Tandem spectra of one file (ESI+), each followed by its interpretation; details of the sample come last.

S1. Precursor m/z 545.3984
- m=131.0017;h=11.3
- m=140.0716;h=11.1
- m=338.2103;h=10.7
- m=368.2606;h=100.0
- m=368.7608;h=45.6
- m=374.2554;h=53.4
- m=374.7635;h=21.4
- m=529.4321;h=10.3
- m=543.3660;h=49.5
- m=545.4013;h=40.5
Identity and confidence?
Small ions: 140.0716 C7H10NO2+. No confident formula. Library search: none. Retention 9.3 min.

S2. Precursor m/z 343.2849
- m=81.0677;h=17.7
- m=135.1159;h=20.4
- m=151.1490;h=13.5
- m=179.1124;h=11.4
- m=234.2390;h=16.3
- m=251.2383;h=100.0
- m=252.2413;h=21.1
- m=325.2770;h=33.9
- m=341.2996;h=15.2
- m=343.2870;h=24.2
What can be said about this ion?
Tentatively the lipid MG 17:1 (C20H38O4, [M+H]+). Retention 9.3 min.
Annotated peaks: m/z 151.1490 C11H19+ loss of C9H20O4 | m/z 251.2383 C17H31O+ loss of C3H8O3 | m/z 325.2770 C20H37O3+ loss of H2O | m/z 343.2870 C20H39O4+ precursor

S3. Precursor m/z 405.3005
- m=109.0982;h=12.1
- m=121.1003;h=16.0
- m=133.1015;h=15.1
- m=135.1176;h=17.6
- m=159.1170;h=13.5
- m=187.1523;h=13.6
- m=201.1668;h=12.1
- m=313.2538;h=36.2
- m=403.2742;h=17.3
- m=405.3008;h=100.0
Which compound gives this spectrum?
Probably MG 22:5, C25H40O4, as [M+H]+. Retention 9.3 min.

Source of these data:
Sample origin: Mus musculus
Instrument: maXis
Antibiotics: none
Extract: ethanol-water (9:1)
Method: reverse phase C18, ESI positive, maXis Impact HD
Treatment: high-fat diet
Material: feces
Health: NASH, HCC, CD8KO
Strain: C57Bl/6
Genotype: Cd8a knockout
Time: 11 months
Data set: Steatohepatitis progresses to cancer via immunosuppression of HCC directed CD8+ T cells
